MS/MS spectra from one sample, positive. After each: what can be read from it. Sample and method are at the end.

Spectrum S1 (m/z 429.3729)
mz = 135.0788; height = 6
mz = 137.0591; height = 7; assignment = C8H9O2+
mz = 137.0949; height = 6
mz = 149.0973; height = 10
mz = 151.0733; height = 16
mz = 163.1117; height = 12; assignment = C11H15O+
mz = 165.0907; height = 100; assignment = C10H13O2+
mz = 166.0945; height = 10
mz = 167.0698; height = 30
mz = 177.0912; height = 13; assignment = C11H13O2+
mz = 179.1037; height = 5
mz = 189.0898; height = 7
mz = 191.1061; height = 14; assignment = C12H15O2+
mz = 193.0849; height = 6
mz = 205.1207; height = 23
mz = 207.1039; height = 5
mz = 219.1378; height = 11; assignment = C14H19O2+
mz = 429.3699; height = 10; assignment = precursor
Interpretation: Ion formula C29H49O2+; adduct and structure open. Likely class: Prenol lipids. A better scan would help confirm this. Confidence 0.94. Retention 10.7 min.
Possible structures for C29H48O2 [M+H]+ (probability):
  C=C(C)CCCC(C)CCCC(C)CCCC1(C)CCc2c(C)c(O)c(C)c(C)c2O1 30%
  C=C(C)C(CCC(C)CCCC(C)C)CCC1(C)CCc2c(C)c(O)c(C)c(C)c2O1 3%
  something else 67%

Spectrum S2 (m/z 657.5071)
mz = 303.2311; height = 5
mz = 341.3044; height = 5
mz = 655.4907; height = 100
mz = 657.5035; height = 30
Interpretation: Ion formula C39H70NaO6+; adduct and structure open. Retention 10.8 min.

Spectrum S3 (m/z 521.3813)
mz = 99.0793; height = 4; assignment = C6H11O+
mz = 155.1403; height = 5
mz = 271.1900; height = 16; assignment = C15H27O4+
mz = 293.1753; height = 4
mz = 299.2220; height = 22; assignment = C17H31O4+
mz = 300.2260; height = 7
mz = 321.2018; height = 7
mz = 327.2524; height = 14; assignment = C19H35O4+ (loss of C10H19NaO2)
mz = 355.2888; height = 5
mz = 383.3179; height = 9
mz = 384.3169; height = 4
mz = 405.3008; height = 5
mz = 411.3460; height = 15; assignment = C25H47O4+ (loss of C4H7NaO2)
mz = 412.3499; height = 6
mz = 433.3135; height = 4
mz = 521.3820; height = 100; assignment = precursor
Interpretation: Likely formula C29H54O6 ([M+Na]+, ion C29H54NaO6+). Likely class: Glycerolipids. A better scan would help confirm this. Confidence 0.92. Retention 10.8 min.

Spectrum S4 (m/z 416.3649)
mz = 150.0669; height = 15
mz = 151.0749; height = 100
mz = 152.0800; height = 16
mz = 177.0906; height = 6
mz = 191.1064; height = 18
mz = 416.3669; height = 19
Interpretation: Tentative formulas, best first: C24H51NO2P+ (83% of fragment height). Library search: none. Retention 10.8 min.

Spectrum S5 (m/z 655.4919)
mz = 95.0857; height = 3; assignment = C7H11+
mz = 313.2754; height = 3
mz = 319.2238; height = 13; assignment = C18H32NaO3+
mz = 320.2208; height = 3
mz = 337.2751; height = 5
mz = 341.3035; height = 3; assignment = C21H41O3+
mz = 375.2501; height = 11; assignment = C21H36NaO4+
mz = 621.5411; height = 2
mz = 655.4914; height = 100; assignment = precursor
Interpretation: Likely formula C39H68O6 ([M+Na]+, ion C39H68NaO6+). Confidence 0.75. Retention 10.8 min.

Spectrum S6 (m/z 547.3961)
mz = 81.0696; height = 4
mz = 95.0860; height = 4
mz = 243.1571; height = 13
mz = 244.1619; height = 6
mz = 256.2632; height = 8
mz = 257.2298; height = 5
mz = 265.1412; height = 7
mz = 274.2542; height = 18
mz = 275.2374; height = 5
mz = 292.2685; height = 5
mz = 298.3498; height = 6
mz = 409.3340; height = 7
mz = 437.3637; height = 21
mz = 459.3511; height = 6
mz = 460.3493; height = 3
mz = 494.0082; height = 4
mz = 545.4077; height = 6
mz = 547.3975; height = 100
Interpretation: Ion formula C31H56NaO6+; adduct and structure open. A better scan would help confirm this. Retention 10.9 min.

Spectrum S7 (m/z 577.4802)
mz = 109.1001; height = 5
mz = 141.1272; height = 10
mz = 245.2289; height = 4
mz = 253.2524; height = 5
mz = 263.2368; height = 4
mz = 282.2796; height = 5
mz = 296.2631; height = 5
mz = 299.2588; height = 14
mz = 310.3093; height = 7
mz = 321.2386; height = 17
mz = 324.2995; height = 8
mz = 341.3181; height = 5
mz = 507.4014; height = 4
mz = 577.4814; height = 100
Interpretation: By mass alone: 141.1272 C9H17O+. Tentative formulas, best first: C31H65N2O7+ (66% of fragment height). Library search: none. Retention 10.9 min.

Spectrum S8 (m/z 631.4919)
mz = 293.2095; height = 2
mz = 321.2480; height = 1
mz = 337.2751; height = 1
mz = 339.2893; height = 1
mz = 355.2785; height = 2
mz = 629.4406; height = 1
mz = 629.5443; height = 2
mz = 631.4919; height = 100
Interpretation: Ion formula C37H68NaO6+; adduct and structure open. A better scan would help confirm this. Retention 11.0 min.

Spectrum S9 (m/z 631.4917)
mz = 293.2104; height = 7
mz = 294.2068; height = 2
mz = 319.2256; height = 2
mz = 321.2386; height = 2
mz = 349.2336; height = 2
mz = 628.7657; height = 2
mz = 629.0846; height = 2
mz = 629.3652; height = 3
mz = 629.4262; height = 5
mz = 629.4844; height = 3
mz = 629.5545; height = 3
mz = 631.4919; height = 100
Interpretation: Ion formula C37H68NaO6+; adduct and structure open. A better scan would help confirm this. Retention 11.1 min.

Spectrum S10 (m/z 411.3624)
mz = 83.0857; height = 40; assignment = C6H11+
mz = 95.0866; height = 7
mz = 97.0655; height = 60; assignment = C6H9O+
mz = 109.0648; height = 97; assignment = C7H9O+
mz = 109.1017; height = 7; assignment = C8H13+
mz = 123.0788; height = 10
mz = 135.1180; height = 12
mz = 147.1179; height = 7
mz = 149.0960; height = 8; assignment = C10H13O+
mz = 149.1307; height = 7
mz = 161.0973; height = 7
mz = 163.1442; height = 7
mz = 175.1095; height = 7
mz = 177.1254; height = 5
mz = 213.1654; height = 6
mz = 229.1544; height = 6
mz = 271.2017; height = 8
mz = 411.3622; height = 100; assignment = precursor
Interpretation: Best ion formula, uncertain: C29H47O+. This ion alone may not settle the call. Confidence 0.89. Retention 11.1 min.

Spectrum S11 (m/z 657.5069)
mz = 319.2247; height = 1; assignment = C18H32NaO3+
mz = 320.2240; height = 1
mz = 321.2386; height = 1; assignment = C18H34NaO3+
mz = 322.2423; height = 1
mz = 331.2626; height = 2; assignment = C22H35O2+
mz = 337.2740; height = 1; assignment = C21H37O3+
mz = 341.3059; height = 2; assignment = C21H41O3+
mz = 375.2493; height = 1; assignment = C21H36NaO4+
mz = 377.2632; height = 1
mz = 617.5233; height = 1
mz = 657.5071; height = 100; assignment = precursor
Interpretation: Best ion formula, uncertain: C39H70NaO6+. Retention 11.1 min.

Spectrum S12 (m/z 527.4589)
mz = 130.0652; height = 14; assignment = C9H8N+
mz = 132.0450; height = 4; assignment = C8H6NO+
mz = 132.0814; height = 9; assignment = C9H10N+
mz = 142.0637; height = 4
mz = 148.0764; height = 5; assignment = C9H10NO+
mz = 159.0913; height = 84; assignment = C10H11N2+
mz = 160.0750; height = 100; assignment = C10H10NO+
mz = 161.0776; height = 13
mz = 177.1027; height = 73; assignment = C10H13N2O+
mz = 178.1070; height = 8
mz = 509.4472; height = 20; assignment = C34H57N2O+ (loss of H2O)
mz = 510.4498; height = 10
mz = 527.4575; height = 18; assignment = precursor
Interpretation: [M+H]+ of C34H58N2O2; probably N-lignoceroyl-5-hydroxytryptamide, CCCCCCCCCCCCCCCCCCCCCCCC(=O)NCCc1c[nH]c2ccc(O)cc12 or a near isomer. Likely class: Indoles and derivatives. Confidence 0.79. Retention 11.1 min.
Possible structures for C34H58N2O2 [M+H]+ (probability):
  N-lignoceroyl-5-hydroxytryptamide, CCCCCCCCCCCCCCCCCCCCCCCC(=O)NCCc1c[nH]c2ccc(O)cc12 79%
  something else 21%

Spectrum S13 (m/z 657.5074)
mz = 144.0811; height = 1
mz = 145.0808; height = 1
mz = 303.2304; height = 2
mz = 319.2230; height = 9; assignment = C18H32NaO3+
mz = 320.2286; height = 2
mz = 331.2651; height = 1
mz = 339.2905; height = 3; assignment = C21H39O3+
mz = 340.2873; height = 1
mz = 341.2999; height = 1
mz = 375.2509; height = 4
mz = 655.4948; height = 2
mz = 657.5075; height = 100; assignment = precursor
Interpretation: Best ion formula, uncertain: C39H70NaO6+. Retention 11.2 min.

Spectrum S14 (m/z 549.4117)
mz = 144.0792; height = 4
mz = 155.1421; height = 4; assignment = C10H19O+
mz = 183.1725; height = 4
mz = 298.3465; height = 9
mz = 299.2183; height = 4; assignment = C15H32NaO4+
mz = 321.2095; height = 4
mz = 327.2539; height = 19; assignment = C19H35O4+
mz = 328.2518; height = 3
mz = 349.2375; height = 6
mz = 350.2311; height = 3
mz = 355.2852; height = 11; assignment = C21H39O4+ (loss of C10H19NaO2)
mz = 377.2646; height = 3; assignment = C21H38NaO4+ (loss of C10H20O2)
mz = 383.3110; height = 9; assignment = C21H44NaO4+ (loss of C10H14O2)
mz = 411.3477; height = 15; assignment = C25H47O4+ (loss of C6H11NaO2)
mz = 412.3525; height = 5
mz = 433.3304; height = 9
mz = 549.4142; height = 100; assignment = precursor
Interpretation: Best ion formula, uncertain: C31H58NaO6+. Retention 11.2 min.

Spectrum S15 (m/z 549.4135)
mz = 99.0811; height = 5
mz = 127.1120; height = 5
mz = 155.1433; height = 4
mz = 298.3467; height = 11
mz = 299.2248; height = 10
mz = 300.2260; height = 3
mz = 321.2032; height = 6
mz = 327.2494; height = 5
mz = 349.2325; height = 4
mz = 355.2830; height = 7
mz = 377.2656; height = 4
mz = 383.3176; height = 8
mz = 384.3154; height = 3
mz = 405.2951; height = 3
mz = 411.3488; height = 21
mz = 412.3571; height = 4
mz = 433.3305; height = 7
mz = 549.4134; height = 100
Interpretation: Ion formula C31H58NaO6+; adduct and structure open. A better scan would help confirm this. Retention 11.2 min.

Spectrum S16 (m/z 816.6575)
mz = 262.2534; height = 22; assignment = C18H32N+
mz = 263.2442; height = 7
mz = 280.2635; height = 35; assignment = C18H34NO+
mz = 281.2641; height = 8
mz = 298.2744; height = 20; assignment = C18H36NO2+
mz = 316.2837; height = 6; assignment = C18H38NO3+
mz = 356.3535; height = 7
mz = 618.5828; height = 16; assignment = C40H76NO3+ (loss of C6H14O7)
mz = 619.5848; height = 8
mz = 636.5924; height = 100; assignment = C40H78NO4+ (loss of C6H12O6)
mz = 637.5971; height = 40
mz = 638.5998; height = 11
mz = 654.6042; height = 52; assignment = C40H80NO5+ (loss of C6H10O5)
mz = 655.6075; height = 28
mz = 656.6122; height = 6
Interpretation: A weak lead: HexCer 40:1;O4, C46H89NO10, [M+H]+. Confidence 0.67. Retention 11.3 min.

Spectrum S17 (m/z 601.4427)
mz = 155.1425; height = 7; assignment = C10H19O+
mz = 299.2220; height = 18; assignment = C17H31O4+
mz = 300.2230; height = 4
mz = 306.2818; height = 2
mz = 317.2073; height = 3; assignment = C18H30NaO3+
mz = 321.2043; height = 9
mz = 321.2420; height = 4; assignment = C20H33O3+
mz = 407.3121; height = 7; assignment = C23H44NaO4+ (loss of C12H18O2)
mz = 408.3169; height = 3
mz = 409.3311; height = 3; assignment = C25H45O4+ (loss of C10H17NaO2)
mz = 429.2927; height = 8
mz = 430.3064; height = 2; assignment = C25H43NaO4+•
mz = 491.4084; height = 17
mz = 492.4105; height = 2
mz = 513.3916; height = 6
mz = 514.3951; height = 3
mz = 599.4686; height = 3
mz = 601.4440; height = 100; assignment = precursor
Interpretation: Best ion formula, uncertain: C35H62NaO6+. Retention 11.4 min.

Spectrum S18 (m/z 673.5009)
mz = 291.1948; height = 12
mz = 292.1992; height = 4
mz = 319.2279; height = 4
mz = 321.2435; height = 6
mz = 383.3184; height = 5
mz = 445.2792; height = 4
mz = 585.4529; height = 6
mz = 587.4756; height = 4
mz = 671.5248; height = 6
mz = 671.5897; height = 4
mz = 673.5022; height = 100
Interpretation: Best ion formula, uncertain: C39H70NaO7+. A better scan would help confirm this. Retention 11.4 min.

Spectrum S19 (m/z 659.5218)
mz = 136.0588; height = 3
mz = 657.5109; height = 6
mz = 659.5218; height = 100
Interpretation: Ion formula C39H72NaO6+; adduct and structure open. A better scan would help confirm this. Retention 11.4 min.

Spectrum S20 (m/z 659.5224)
mz = 305.2501; height = 1
mz = 321.2409; height = 2
mz = 339.2864; height = 1; assignment = C19H40NaO3+
mz = 377.2668; height = 1
mz = 659.5228; height = 100; assignment = precursor
Interpretation: Best ion formula, uncertain: C39H72NaO6+. Retention 11.5 min.

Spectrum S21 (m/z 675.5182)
mz = 184.0743; height = 4
mz = 293.2086; height = 8; assignment = C16H30NaO3+
mz = 319.2279; height = 2
mz = 321.2417; height = 9; assignment = C20H33O3+
mz = 322.2409; height = 2
mz = 322.2763; height = 2
mz = 337.3145; height = 3
mz = 339.2514; height = 5
mz = 339.2948; height = 2
mz = 355.2847; height = 2; assignment = C21H39O4+
mz = 383.3161; height = 3; assignment = C23H43O4+
mz = 393.2967; height = 3; assignment = C22H42NaO4+
mz = 447.3071; height = 7; assignment = C25H44NaO5+
mz = 559.4318; height = 3; assignment = C33H60NaO5+ (loss of C6H12O2)
mz = 587.4654; height = 5
mz = 588.4725; height = 3
mz = 673.5024; height = 15
mz = 675.5186; height = 100; assignment = precursor
Interpretation: Ion formula C39H72NaO7+; adduct and structure open. Likely class: Glycerolipids. Confidence 0.91. Retention 11.6 min.

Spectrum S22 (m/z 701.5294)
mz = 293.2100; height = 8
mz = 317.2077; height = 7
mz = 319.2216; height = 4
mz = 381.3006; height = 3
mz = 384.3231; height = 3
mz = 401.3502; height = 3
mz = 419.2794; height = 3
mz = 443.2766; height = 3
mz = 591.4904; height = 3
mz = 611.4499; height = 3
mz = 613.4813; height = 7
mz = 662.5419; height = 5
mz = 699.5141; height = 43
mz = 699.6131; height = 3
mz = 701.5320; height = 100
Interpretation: Best ion formula, uncertain: C41H74NaO7+. A better scan would help confirm this. Retention 11.6 min.

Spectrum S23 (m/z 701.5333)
mz = 293.2088; height = 10; assignment = C16H30NaO3+
mz = 294.2105; height = 2
mz = 317.1989; height = 2
mz = 319.2235; height = 4; assignment = C18H32NaO3+
mz = 321.2406; height = 1; assignment = C18H34NaO3+
mz = 383.3134; height = 1; assignment = C21H44NaO4+
mz = 409.3316; height = 2; assignment = C25H45O4+
mz = 419.2789; height = 9; assignment = C25H39O5+
mz = 420.2797; height = 2
mz = 585.4480; height = 1; assignment = C35H62NaO5+ (loss of C6H12O2)
mz = 591.5007; height = 2
mz = 611.4727; height = 1
mz = 613.4839; height = 5; assignment = C39H65O5+ (loss of C2H9NaO2)
mz = 614.4785; height = 4
mz = 661.5448; height = 1
mz = 662.5457; height = 3
mz = 699.5195; height = 15
mz = 701.5336; height = 100; assignment = precursor
Interpretation: Best ion formula, uncertain: C41H74NaO7+. Likely class: Glycerolipids. Confidence 0.82. Retention 11.7 min.

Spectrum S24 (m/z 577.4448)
mz = 127.1115; height = 5; assignment = C8H15O+
mz = 155.1413; height = 5
mz = 183.1728; height = 4
mz = 299.2295; height = 3
mz = 327.2535; height = 5; assignment = C19H35O4+
mz = 349.2385; height = 4
mz = 355.2848; height = 19; assignment = C21H39O4+
mz = 377.2684; height = 9
mz = 383.3185; height = 14
mz = 384.3213; height = 6
mz = 405.2986; height = 8; assignment = C23H42NaO4+ (loss of C10H20O2)
mz = 411.3482; height = 17; assignment = C25H47O4+ (loss of C8H15NaO2)
mz = 412.3481; height = 6
mz = 433.3337; height = 6
mz = 434.3365; height = 4
mz = 439.3801; height = 5
mz = 575.4160; height = 4
mz = 577.4421; height = 100; assignment = precursor
Interpretation: Best ion formula, uncertain: C33H62NaO6+. Retention 11.7 min.

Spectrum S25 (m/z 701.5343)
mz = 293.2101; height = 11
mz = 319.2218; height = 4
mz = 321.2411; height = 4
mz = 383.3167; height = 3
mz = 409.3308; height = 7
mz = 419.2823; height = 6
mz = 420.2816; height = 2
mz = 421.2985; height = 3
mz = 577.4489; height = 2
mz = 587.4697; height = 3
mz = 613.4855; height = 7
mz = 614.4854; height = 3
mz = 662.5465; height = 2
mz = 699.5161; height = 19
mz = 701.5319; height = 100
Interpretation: Best ion formula, uncertain: C41H74NaO7+. Retention 11.7 min.

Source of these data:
Source given for the study: food metagenome
Instrument: maXis
Study design: Untargeted LC-MS/MS metabolomics of a plate of diverse food items from the Global FoodOmics project. Samples are different foods extracted with ethanol, with solvent blanks and standard mixes run between them.
Preparation in this study: Standard ethanol extraction of food; C18 reversed-phase UHPLC; Bruker maXis Impact qTOF, positive polarity LC-MS/MS.
Extract: ethanol
Method: C18 UHPLC, positive mode, maXis Impact
Title: GFOP - Food - plate25 complex mixed
MassIVE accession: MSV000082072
